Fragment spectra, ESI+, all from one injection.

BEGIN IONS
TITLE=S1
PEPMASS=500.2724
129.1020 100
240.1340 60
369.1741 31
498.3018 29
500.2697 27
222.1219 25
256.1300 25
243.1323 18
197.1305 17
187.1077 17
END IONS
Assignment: Fragments with one fitting formula: 129.1020 C6H13N2O+. It comes off at 26 s.

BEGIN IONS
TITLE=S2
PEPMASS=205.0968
118.0647 100 C8H8N+
115.0539 91 C9H7+
143.0723 91 C10H9N+•
117.0574 47 C8H7N+•
142.0643 42 C10H8N+
130.0652 37 C9H8N+
91.0547 31 C7H7+
132.0814 24 C9H10N+
146.0595 24 C9H8NO+
144.0780 23
END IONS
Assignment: Likely formula C11H12N2O2 ([M+H]+, ion C11H13N2O2+). Confidence 0.99. It comes off at 27 s.
Candidates for C11H12N2O2 [M+H]+, with the chance of each: Tryptophan, NC(Cc1c[nH]c2ccccc12)C(=O)O: 0.30 | not listed: 0.70

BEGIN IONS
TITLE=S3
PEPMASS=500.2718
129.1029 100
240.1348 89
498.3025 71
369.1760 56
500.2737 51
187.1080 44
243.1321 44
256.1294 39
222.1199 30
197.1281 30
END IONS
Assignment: Not annotated. It comes off at 27 s.

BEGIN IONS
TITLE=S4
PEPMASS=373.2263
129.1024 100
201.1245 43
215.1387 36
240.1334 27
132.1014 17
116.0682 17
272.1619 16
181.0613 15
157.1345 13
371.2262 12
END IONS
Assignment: Fragments with one fitting formula: 132.1014 C6H14NO2+, 129.1024 C6H13N2O+. It comes off at 28 s.

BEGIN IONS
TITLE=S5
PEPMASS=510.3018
223.1547 100 C11H19N4O+
110.0713 54 C5H8N3+
251.1494 47
361.1948 28 C14H27N5O6+•
510.3051 19 C23H40N7O6+ precursor
178.1342 18 C10H16N3+
224.1539 16
242.1490 13 C11H20N3O3+
243.1313 13 C9H17N5O3+•
252.1535 11
END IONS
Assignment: Likely formula C23H39N7O6 ([M+H]+, ion C23H40N7O6+). Confidence 0.86. It comes off at 36 s.

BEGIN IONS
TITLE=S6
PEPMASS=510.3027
223.1543 100
110.0706 62 C5H8N3+
251.1500 44 C12H19N4O2+
361.1994 19
178.1339 18 C10H16N3+
242.1474 14 C9H18N6O2+•
510.2991 12 C23H40N7O6+ precursor
120.0794 11
225.1232 9 C11H17N2O3+
243.1355 9 C12H15N6+
END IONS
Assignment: Likely formula C23H39N7O6 ([M+H]+, ion C23H40N7O6+). Confidence 0.85. It comes off at 37 s.

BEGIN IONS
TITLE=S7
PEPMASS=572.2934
229.1529 100
201.1224 36 C9H17N2O3+
245.0768 26 C9H13N2O6+
215.1383 25 C10H19N2O3+
136.0745 23 C8H10NO+
213.0865 22 C9H13N2O4+
110.0719 19 C5H8N3+
120.0793 18
231.1187 16
341.1434 15
END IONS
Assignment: Tentative composition C25H42N5O10+. A better scan would help confirm this. Confidence 0.73. It comes off at 178 s.

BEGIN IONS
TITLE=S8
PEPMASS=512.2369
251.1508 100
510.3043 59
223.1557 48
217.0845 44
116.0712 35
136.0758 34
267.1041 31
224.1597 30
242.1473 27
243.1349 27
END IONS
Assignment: Fragments with one fitting formula: 136.0758 C8H10NO+. Commonly read as 136.0758 (tyrosine immonium), though other structures fit. It comes off at 180 s.

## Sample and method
Sample origin: Homo sapiens
Mass spectrometer: maXis
Run details: clinical group: cystic fibrosis; extract: ethyl acetate and methanol; method: Bruker maXis Impact II, C18 reversed-phase LC-MS/MS; material: sputum
Title: Longitudinal CF Sputum Samples
MassIVE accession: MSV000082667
